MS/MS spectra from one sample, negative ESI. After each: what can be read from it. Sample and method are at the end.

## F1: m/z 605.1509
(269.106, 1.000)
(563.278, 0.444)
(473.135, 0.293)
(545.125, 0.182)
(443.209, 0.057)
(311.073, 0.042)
Best ion formula, uncertain: C28H29O15-. This scan alone may not settle the call. RT 4846 s. CE 35.

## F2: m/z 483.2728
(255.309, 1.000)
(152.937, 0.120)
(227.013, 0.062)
Best ion formula, uncertain: C22H44O9P-. Much of the strong signal is not assigned to this ion. RT 4810 s. CE 35.

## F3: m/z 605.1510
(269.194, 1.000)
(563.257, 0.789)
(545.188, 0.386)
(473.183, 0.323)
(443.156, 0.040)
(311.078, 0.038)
Best ion formula, uncertain: C28H29O15-. This scan alone may not settle the call. Much of the strong signal is not assigned to this ion. RT 4955 s. CE 35.

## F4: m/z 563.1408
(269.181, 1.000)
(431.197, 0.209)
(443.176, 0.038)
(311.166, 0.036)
Best ion formula, uncertain: C26H27O14-. This scan alone may not settle the call. Much of the strong signal is not assigned to this ion. RT 4840 s. CE 35.

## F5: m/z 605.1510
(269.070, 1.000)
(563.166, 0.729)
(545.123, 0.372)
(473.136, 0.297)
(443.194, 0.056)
Ion formula C28H29O15-; adduct and structure open. This scan alone may not settle the call. Much of the strong signal is not assigned to this ion. RT 4792 s. CE 35.

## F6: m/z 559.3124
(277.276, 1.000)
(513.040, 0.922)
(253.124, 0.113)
Best ion formula, uncertain: C28H47O11-. This scan alone may not settle the call. Much of the strong signal is not assigned to this ion. RT 4875 s. CE 35.

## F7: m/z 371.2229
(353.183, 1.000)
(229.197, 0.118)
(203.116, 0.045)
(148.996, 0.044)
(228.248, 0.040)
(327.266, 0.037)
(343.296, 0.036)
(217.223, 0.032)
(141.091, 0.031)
Best ion formula, uncertain: C23H31O4-. This scan alone may not settle the call. Much of the strong signal is not assigned to this ion. RT 4994 s. CE 35.

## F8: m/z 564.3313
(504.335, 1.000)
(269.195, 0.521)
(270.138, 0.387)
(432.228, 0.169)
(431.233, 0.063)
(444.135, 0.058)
Best ion formula, uncertain: C27H51NO9P-. This scan alone may not settle the call. RT 4835 s. CE 35.

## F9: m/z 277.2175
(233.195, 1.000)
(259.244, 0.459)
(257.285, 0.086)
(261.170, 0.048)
Best ion formula, uncertain: C18H29O2-. Much of the strong signal is not assigned to this ion. RT 4863 s. CE 35.

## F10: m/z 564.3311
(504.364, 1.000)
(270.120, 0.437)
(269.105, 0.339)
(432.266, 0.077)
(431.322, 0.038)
Best ion formula, uncertain: C27H51NO9P-. This scan alone may not settle the call. Much of the strong signal is not assigned to this ion. RT 4914 s. CE 35.

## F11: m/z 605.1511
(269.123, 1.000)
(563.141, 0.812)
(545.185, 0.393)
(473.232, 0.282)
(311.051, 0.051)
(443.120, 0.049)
Best ion formula, uncertain: C28H29O15-. This scan alone may not settle the call. RT 4872 s. CE 35.

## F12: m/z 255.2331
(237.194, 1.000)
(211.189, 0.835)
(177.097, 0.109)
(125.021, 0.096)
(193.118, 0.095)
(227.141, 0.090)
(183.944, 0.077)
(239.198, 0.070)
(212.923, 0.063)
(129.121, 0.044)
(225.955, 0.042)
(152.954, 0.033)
Best ion formula, uncertain: C16H31O2-. Much of the strong signal is not assigned to this ion. RT 5003 s. CE 35.

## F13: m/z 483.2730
(255.233, 1.000) [C16H31O2-]
(153.045, 0.117)
(227.030, 0.070)
(245.078, 0.040)
Tentatively the lipid LPG 16:0 (C22H45O9P, [M-H]-). RT 4841 s. CE 35.

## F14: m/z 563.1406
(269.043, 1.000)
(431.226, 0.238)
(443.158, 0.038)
Ion C26H27O14-, likely [M-H]- of C26H28O14; structure open. RT 4891 s. CE 35.

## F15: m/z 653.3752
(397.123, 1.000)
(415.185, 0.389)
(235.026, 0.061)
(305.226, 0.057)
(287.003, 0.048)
Best ion formula, uncertain: C31H57O14-. This scan alone may not settle the call. Much of the strong signal is not assigned to this ion. RT 4878 s. CE 35.

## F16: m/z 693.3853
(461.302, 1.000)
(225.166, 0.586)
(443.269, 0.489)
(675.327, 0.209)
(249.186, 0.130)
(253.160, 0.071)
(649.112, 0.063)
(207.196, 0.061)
Best ion formula, uncertain: C37H57O12-. This scan alone may not settle the call. Much of the strong signal is not assigned to this ion. RT 4970 s. CE 35.

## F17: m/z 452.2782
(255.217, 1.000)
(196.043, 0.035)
Best ion formula, uncertain: C21H43NO7P-. This scan alone may not settle the call. RT 5005 s. CE 35.

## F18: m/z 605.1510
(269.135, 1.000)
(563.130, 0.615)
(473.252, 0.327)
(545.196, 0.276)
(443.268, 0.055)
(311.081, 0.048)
Best ion formula, uncertain: C28H29O15-. This scan alone may not settle the call. Much of the strong signal is not assigned to this ion. RT 4988 s. CE 35.

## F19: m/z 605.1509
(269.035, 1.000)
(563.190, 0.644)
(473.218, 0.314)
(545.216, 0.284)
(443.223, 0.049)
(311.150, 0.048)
Ion formula C28H29O15-; adduct and structure open. This scan alone may not settle the call. Much of the strong signal is not assigned to this ion. RT 5009 s. CE 35.

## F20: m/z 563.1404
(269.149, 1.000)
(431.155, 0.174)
Ion formula C26H27O14-; adduct and structure open. This scan alone may not settle the call. Much of the strong signal is not assigned to this ion. RT 4802 s. CE 35.

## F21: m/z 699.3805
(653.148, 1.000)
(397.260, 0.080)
Best ion formula, uncertain: C32H59O16-. Another ion of the same compound would help confirm this. Much of the strong signal is not assigned to this ion. RT 4875 s. CE 35.

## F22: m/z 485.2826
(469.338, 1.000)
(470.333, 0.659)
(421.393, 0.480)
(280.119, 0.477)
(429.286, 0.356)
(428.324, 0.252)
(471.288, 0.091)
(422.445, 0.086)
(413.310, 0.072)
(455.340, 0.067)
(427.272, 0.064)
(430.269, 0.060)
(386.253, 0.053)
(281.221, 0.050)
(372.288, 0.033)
Best ion formula, uncertain: C29H42O4P-. This scan alone may not settle the call. Much of the strong signal is not assigned to this ion. RT 4807 s. CE 35.

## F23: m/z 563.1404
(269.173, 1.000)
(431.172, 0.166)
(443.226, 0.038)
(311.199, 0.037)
Ion formula C26H27O14-; adduct and structure open. This scan alone may not settle the call. RT 4998 s. CE 35.

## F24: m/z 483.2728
(255.270, 1.000) [C17H35O-]
(153.022, 0.107)
(227.104, 0.083)
Tentatively the lipid LPG 16:0 (C22H45O9P, [M-H]-). This scan alone may not settle the call. RT 4784 s. CE 35.

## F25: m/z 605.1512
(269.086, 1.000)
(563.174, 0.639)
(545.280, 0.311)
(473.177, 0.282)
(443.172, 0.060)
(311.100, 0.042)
Best ion formula, uncertain: C28H29O15-. This scan alone may not settle the call. RT 4819 s. CE 35.

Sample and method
Listed for the study as a whole: Petroselinum crispum, blank sample
Acquired on: LTQ-FT (Thermo Fisher Scientific)
Sample: cultivar: Paramount; treatment: greenhouse grown, 15N labeled; organism: Petroselinum crispum; tissue: shoot
Project: LC-MS analysis of parsley
Accession: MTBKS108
